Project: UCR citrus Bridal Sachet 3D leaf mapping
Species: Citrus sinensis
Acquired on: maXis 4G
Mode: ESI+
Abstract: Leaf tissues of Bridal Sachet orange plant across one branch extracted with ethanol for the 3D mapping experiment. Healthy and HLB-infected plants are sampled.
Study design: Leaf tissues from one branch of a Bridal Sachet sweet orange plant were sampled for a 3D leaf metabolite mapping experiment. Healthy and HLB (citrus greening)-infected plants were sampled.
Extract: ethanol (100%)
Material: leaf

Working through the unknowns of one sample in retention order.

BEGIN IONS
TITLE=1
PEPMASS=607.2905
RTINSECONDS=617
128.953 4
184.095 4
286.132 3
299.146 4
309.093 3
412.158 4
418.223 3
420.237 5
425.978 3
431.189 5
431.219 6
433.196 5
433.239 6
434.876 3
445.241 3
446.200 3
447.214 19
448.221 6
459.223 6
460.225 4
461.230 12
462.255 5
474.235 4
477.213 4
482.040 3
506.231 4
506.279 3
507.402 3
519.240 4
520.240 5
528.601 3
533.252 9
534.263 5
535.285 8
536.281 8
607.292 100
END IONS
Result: Losses from the precursor: C6H10O4 to 461.230. Likely formula C36H38N4O5 ([M+H]+, ion C36H39N4O5+). Class: Tetrapyrroles and derivatives. A better scan would help confirm this.

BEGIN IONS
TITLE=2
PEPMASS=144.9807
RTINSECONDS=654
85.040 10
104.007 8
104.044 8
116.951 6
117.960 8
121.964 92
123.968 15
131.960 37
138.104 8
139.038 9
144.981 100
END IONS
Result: Tentative composition C2H7ClO3P+. A better scan would help confirm this. Some main peaks are unassigned, so the spectrum may be mixed.

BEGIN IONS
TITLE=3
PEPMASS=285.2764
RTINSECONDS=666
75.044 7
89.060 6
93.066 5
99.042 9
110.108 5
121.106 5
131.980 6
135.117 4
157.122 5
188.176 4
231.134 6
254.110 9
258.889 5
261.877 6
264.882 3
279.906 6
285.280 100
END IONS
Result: Tentative composition C18H37O2+. A better scan would help confirm this.

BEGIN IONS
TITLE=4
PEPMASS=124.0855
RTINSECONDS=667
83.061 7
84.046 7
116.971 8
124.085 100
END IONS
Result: Composition C6H10N3+; not identified further. A better scan would help confirm this.

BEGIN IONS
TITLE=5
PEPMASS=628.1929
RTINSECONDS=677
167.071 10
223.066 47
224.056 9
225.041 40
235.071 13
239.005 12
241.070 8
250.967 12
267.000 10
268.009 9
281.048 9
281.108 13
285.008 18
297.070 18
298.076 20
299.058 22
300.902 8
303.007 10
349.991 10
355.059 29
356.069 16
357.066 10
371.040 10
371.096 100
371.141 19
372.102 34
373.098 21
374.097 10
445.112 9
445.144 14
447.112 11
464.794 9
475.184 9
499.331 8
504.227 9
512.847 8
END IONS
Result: Likely siloxane background ion. A better scan would help confirm this.

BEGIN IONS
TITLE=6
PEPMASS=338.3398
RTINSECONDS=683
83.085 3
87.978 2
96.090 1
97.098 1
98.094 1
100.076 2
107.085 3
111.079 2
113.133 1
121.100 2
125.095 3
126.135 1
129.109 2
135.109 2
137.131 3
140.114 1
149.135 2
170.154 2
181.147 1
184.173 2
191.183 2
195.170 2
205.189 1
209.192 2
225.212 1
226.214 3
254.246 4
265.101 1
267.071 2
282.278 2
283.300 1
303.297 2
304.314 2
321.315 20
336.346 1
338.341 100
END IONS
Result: Tentatively the lipid FA 22:1 amide (C22H43NO, [M+H]+).

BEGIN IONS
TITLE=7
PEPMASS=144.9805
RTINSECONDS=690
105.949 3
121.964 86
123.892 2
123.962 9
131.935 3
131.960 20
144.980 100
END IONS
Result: Tentative composition C2H7ClO3P+. A better scan would help confirm this. Some main peaks are unassigned, so the spectrum may be mixed.

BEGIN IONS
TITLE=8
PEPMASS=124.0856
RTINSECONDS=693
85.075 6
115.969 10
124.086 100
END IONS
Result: Tentative composition C6H10N3+. A better scan would help confirm this.
